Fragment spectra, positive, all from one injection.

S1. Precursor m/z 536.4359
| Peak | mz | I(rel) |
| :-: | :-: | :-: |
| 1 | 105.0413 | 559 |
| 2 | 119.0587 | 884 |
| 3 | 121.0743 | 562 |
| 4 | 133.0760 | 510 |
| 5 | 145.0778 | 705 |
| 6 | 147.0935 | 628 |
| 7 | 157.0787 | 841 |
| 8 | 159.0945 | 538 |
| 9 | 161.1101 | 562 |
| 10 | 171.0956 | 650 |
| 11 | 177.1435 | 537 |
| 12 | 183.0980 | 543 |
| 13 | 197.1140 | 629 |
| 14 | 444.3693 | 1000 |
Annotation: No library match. Formula: undetermined. Small ions: 133.0760 C8H9N2+. Observed at 6.4 min.

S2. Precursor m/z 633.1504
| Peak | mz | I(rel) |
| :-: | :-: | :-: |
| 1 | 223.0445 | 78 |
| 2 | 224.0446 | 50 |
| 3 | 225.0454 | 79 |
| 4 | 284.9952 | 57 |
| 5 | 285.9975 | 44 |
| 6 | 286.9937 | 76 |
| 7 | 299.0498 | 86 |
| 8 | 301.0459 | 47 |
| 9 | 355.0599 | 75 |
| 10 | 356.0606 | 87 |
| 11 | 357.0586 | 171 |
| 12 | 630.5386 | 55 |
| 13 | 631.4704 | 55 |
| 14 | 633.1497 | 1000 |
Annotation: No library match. Formula: undetermined. Observed at 5.7 min.

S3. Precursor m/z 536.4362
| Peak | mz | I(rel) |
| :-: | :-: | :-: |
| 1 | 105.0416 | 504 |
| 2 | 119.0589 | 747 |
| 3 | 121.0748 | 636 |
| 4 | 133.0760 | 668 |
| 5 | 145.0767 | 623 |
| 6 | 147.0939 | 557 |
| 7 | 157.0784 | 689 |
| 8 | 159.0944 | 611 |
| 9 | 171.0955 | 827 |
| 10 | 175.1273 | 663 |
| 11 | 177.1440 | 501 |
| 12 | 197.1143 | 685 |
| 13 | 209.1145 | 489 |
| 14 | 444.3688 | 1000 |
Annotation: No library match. Formula: undetermined. Small ions: 133.0760 C8H9N2+. Observed at 6.3 min.

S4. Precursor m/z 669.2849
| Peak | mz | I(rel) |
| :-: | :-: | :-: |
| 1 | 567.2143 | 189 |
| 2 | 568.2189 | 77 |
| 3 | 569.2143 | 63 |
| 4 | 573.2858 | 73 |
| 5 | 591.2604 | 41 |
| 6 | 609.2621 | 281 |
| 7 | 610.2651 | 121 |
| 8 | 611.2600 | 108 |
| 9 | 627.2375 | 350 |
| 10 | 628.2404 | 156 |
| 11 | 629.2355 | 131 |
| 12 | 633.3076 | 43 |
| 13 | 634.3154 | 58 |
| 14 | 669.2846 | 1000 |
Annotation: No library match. Formula: undetermined. Neutral losses: HCl to 633.3076, C3H6 to 627.2375, C2H4O2 to 609.2621. Observed at 6.8 min.

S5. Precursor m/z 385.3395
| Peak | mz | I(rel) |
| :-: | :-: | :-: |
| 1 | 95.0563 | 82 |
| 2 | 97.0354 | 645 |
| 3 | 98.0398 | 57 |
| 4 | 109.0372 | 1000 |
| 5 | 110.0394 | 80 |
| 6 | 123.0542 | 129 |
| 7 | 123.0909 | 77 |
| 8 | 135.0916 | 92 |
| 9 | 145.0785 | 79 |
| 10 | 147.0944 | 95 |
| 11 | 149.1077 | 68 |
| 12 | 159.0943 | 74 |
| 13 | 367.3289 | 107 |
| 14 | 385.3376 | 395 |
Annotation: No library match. Formula: undetermined. Neutral losses: H2O to 367.3289. Small ions: 149.1077 C9H13N2+, 135.0916 C8H11N2+. Observed at 6.9 min.

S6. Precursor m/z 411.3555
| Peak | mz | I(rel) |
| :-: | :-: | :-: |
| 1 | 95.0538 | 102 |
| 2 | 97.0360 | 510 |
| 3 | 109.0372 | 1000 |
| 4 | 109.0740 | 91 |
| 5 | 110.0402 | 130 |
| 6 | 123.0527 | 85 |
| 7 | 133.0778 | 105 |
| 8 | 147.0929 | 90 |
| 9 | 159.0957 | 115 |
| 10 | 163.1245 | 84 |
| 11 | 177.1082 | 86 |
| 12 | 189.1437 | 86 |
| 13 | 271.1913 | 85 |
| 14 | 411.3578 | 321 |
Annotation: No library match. Formula: undetermined. Observed at 7.0 min.

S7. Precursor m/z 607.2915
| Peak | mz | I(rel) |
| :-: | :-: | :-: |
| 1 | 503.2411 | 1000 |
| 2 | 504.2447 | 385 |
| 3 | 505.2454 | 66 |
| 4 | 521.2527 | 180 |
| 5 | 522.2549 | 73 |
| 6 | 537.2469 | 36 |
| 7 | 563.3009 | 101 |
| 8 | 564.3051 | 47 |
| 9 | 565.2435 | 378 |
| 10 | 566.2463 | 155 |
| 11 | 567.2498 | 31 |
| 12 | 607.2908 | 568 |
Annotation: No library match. Formula: undetermined. Neutral losses: C3H6 to 565.2435, CO2 to 563.3009. Observed at 6.3 min.

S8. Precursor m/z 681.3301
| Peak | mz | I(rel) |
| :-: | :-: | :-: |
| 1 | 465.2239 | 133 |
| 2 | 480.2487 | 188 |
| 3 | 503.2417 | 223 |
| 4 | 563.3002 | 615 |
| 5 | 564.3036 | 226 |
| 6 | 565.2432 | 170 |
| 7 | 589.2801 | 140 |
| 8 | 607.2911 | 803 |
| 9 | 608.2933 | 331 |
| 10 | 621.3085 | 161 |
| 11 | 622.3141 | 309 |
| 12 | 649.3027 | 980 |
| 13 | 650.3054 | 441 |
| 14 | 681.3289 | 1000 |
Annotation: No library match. Formula: undetermined. Neutral losses: CH4O to 649.3027, C2H4O2 to 621.3085. Observed at 6.3 min.

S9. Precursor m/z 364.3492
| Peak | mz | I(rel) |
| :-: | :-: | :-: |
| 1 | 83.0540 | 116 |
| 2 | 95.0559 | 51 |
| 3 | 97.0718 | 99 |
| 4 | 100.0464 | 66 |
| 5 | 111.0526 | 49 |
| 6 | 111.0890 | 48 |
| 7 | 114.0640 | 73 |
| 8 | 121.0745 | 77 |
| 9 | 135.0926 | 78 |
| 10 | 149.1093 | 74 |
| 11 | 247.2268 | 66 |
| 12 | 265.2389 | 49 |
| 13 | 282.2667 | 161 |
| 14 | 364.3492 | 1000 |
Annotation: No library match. Formula: undetermined. Observed at 5.8 min.

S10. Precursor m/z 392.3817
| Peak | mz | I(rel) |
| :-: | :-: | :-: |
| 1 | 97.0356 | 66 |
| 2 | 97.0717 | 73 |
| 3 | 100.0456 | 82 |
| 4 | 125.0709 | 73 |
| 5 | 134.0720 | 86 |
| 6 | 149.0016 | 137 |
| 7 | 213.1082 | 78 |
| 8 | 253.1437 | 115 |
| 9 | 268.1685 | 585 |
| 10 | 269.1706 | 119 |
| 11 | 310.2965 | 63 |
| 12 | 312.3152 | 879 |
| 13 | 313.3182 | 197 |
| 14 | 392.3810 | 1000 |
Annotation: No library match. Formula: undetermined. Small ions: 125.0709 C6H9N2O+. Observed at 6.5 min.

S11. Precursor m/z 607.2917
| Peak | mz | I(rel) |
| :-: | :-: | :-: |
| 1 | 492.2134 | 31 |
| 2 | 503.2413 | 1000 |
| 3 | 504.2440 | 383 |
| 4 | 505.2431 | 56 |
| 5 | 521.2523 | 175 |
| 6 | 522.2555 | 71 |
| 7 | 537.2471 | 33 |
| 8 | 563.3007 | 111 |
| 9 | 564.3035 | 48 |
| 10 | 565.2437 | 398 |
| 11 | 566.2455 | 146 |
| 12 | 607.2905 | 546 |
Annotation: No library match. Formula: undetermined. Neutral losses: C3H6 to 565.2437, CO2 to 563.3007. Observed at 6.2 min.

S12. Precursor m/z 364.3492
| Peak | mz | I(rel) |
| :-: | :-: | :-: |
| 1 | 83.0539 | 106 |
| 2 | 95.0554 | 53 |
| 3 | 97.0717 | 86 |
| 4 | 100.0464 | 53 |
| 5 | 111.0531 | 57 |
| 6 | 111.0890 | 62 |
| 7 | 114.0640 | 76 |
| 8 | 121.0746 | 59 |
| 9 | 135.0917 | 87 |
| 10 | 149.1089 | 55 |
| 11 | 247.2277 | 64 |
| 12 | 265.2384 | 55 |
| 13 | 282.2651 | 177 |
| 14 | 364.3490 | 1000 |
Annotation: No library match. Formula: undetermined. Small ions: 135.0917 C8H11N2+. Observed at 5.7 min.

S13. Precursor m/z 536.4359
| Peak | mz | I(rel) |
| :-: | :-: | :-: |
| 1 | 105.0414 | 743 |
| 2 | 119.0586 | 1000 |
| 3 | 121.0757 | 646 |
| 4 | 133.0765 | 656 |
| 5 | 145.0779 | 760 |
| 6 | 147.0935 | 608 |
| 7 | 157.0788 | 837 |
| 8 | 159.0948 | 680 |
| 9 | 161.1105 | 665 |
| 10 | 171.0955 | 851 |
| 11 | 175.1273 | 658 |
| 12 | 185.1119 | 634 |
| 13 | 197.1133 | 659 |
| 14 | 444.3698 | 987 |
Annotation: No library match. Formula: undetermined. Small ions: 133.0765 C8H9N2+, 121.0757 C7H9N2+. Observed at 6.3 min.

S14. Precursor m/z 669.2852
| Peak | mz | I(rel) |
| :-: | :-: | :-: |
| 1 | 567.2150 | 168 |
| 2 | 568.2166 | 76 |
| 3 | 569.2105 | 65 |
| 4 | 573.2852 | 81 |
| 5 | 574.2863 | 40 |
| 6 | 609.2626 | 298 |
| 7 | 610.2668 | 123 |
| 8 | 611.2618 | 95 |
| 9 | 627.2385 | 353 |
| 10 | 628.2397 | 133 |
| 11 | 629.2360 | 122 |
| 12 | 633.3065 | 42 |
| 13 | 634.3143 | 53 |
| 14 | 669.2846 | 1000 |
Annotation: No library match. Formula: undetermined. Neutral losses: HCl to 633.3065, C3H6 to 627.2385, C2H4O2 to 609.2626. Observed at 6.8 min.

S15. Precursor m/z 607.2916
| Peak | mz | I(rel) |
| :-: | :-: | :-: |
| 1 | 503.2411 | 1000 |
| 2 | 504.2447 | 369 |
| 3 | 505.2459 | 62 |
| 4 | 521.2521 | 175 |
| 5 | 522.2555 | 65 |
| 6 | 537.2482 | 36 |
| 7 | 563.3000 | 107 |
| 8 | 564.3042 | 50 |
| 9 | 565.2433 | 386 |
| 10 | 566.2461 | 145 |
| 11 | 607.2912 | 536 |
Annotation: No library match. Formula: undetermined. Neutral losses: C3H6 to 565.2433, CO2 to 563.3000. Observed at 6.3 min.

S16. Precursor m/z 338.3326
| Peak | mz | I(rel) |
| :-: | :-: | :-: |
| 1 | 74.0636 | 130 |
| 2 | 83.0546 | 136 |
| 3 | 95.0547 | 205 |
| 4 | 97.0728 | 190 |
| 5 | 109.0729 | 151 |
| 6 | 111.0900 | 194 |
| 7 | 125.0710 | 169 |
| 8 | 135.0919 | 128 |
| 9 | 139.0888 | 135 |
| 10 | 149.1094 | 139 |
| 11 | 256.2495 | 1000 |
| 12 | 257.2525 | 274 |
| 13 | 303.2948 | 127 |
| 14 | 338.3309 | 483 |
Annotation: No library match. Formula: undetermined. Neutral losses: H2O + NH3 to 303.2948. Small ions: 135.0919 C8H11N2+, 125.0710 C6H9N2O+. Observed at 6.4 min.

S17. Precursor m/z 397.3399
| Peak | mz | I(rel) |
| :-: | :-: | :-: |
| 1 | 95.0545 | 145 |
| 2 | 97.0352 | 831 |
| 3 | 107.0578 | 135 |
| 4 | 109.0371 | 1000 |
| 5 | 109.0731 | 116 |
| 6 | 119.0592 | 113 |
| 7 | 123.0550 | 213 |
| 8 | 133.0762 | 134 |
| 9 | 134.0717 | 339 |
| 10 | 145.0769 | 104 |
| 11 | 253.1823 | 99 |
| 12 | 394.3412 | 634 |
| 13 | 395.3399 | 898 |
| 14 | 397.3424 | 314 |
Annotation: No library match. Formula: undetermined. Small ions: 133.0762 C8H9N2+, 123.0550 C6H7N2O+. Observed at 6.8 min.

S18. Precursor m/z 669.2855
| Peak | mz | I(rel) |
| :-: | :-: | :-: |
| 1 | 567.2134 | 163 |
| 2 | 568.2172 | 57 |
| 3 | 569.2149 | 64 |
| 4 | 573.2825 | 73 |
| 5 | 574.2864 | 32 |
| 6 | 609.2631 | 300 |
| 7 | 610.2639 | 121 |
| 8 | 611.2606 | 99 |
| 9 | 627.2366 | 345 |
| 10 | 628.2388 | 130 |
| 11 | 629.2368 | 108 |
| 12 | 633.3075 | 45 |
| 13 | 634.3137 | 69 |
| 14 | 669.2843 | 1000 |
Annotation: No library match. Formula: undetermined. Neutral losses: HCl to 633.3075, C3H6 to 627.2366, C2H4O2 to 609.2631. Observed at 6.9 min.

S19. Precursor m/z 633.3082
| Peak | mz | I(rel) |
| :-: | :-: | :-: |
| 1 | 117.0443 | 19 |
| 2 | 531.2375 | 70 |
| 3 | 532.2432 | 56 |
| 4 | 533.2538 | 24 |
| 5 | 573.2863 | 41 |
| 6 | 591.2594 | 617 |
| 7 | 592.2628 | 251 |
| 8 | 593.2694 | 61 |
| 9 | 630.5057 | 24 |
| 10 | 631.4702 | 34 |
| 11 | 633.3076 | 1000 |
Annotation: Best ion formula, uncertain: C38H41N4O5+. Another ion of the same compound would help confirm this. Observed at 5.9 min.
Fragment ions: 531.2375 = C33H31N4O3+ (loss of C5H10O2); 573.2863 = C36H37N4O3+ (loss of C2H4O2); 591.2594 = C35H35N4O5+ (loss of C3H6); 633.3076 = precursor

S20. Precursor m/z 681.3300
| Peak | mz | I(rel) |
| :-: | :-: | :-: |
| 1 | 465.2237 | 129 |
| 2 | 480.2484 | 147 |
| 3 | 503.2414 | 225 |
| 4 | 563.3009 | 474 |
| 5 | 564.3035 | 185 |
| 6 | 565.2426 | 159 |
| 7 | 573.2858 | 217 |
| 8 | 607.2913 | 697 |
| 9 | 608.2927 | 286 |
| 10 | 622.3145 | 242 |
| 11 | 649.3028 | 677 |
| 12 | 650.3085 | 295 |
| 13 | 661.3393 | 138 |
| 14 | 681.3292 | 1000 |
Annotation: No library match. Formula: undetermined. Neutral losses: CH4O to 649.3028. Observed at 6.2 min.

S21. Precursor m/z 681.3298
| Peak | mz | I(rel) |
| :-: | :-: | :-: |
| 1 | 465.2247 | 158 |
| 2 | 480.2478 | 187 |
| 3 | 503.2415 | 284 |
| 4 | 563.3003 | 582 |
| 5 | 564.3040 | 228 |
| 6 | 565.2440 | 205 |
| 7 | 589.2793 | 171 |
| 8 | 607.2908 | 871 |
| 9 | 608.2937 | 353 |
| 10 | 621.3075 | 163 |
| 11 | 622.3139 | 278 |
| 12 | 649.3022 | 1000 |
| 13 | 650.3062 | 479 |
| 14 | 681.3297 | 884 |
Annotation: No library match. Formula: undetermined. Neutral losses: CH4O to 649.3022, C2H4O2 to 621.3075. Observed at 6.2 min.

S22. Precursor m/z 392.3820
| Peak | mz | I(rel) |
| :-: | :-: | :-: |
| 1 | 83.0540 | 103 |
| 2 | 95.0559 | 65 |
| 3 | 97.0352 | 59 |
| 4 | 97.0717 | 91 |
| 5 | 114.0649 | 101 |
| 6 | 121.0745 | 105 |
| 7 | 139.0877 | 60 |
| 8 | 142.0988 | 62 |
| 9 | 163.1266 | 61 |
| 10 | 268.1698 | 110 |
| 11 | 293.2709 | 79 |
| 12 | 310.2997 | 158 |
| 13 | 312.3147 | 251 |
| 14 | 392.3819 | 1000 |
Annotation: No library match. Formula: undetermined. Observed at 6.5 min.

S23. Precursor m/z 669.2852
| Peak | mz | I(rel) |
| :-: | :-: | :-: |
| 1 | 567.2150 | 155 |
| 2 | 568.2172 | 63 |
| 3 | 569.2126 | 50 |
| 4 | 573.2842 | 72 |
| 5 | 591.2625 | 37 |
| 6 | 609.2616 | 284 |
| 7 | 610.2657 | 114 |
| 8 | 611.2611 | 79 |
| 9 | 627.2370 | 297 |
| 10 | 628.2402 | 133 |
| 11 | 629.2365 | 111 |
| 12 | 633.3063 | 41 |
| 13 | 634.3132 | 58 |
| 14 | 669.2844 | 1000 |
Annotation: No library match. Formula: undetermined. Neutral losses: HCl to 633.3063, C3H6 to 627.2370, C2H4O2 to 609.2616. Observed at 6.8 min.

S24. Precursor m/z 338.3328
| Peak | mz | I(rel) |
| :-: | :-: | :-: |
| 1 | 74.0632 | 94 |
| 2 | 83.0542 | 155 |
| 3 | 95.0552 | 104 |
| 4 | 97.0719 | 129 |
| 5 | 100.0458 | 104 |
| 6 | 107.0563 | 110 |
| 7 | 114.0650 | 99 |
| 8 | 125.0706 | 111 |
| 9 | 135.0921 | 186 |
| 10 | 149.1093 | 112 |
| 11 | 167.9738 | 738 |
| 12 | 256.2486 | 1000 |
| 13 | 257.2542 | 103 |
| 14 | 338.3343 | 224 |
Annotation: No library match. Formula: undetermined. Small ions: 135.0921 C8H11N2+, 125.0706 C6H9N2O+. Observed at 6.5 min.

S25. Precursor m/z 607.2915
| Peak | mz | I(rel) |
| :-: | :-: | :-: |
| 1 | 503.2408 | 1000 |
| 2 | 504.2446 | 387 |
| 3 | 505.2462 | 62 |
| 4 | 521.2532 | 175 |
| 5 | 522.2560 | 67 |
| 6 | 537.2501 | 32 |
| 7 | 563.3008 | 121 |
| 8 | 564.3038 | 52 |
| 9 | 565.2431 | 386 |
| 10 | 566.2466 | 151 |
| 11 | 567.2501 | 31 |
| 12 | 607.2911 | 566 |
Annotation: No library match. Formula: undetermined. Neutral losses: C3H6 to 565.2431, CO2 to 563.3008. Observed at 6.2 min.

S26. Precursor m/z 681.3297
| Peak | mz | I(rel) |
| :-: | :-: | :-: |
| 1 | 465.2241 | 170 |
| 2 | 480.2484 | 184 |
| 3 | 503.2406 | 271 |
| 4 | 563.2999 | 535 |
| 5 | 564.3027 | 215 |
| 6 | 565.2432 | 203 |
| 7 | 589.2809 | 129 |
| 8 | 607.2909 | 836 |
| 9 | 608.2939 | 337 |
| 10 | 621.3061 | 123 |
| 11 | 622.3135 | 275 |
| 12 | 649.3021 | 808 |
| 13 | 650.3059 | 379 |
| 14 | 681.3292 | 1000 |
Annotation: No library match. Formula: undetermined. Neutral losses: CH4O to 649.3021, C2H4O2 to 621.3061. Observed at 6.2 min.

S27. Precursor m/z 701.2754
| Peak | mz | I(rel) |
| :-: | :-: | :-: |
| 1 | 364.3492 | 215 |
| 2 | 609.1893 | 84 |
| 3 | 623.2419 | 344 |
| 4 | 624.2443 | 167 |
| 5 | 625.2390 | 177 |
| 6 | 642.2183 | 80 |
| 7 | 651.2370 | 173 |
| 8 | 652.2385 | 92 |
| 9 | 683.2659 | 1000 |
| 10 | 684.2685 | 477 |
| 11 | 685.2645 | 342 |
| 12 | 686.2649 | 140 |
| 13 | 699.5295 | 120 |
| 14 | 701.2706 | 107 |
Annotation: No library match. Formula: undetermined. Observed at 5.8 min.

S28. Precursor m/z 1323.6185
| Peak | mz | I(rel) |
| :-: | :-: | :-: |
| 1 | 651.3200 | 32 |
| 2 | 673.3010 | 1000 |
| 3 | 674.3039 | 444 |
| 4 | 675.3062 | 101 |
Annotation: Best ion formula, uncertain: C76H84N8NaO12+. Another ion of the same compound would help confirm this. Some main peaks are unassigned, so the spectrum may be mixed. Observed at 5.8 min.

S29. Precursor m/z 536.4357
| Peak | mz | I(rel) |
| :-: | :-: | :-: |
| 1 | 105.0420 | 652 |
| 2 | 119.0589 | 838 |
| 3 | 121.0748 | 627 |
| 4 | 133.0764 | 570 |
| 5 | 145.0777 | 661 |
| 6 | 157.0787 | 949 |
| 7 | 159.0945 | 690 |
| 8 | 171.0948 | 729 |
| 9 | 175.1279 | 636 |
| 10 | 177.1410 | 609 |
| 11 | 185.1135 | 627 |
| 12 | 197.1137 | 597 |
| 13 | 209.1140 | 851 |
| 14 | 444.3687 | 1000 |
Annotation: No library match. Formula: undetermined. Small ions: 133.0764 C8H9N2+. Observed at 6.3 min.

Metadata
Organism: Moorena bouillonii
MS platform: impact HD
Run details: latitude and longitude as deposited: 13.27 N, 144.66 E; setting: Guam; extract: dichloromethane-methanol (2:1); shrimp association: shrimp; material: cyanobacterial biomass
Title: Moorena bouillonii extracts
Keywords: Cyanobacterium, Moorena bouillonii
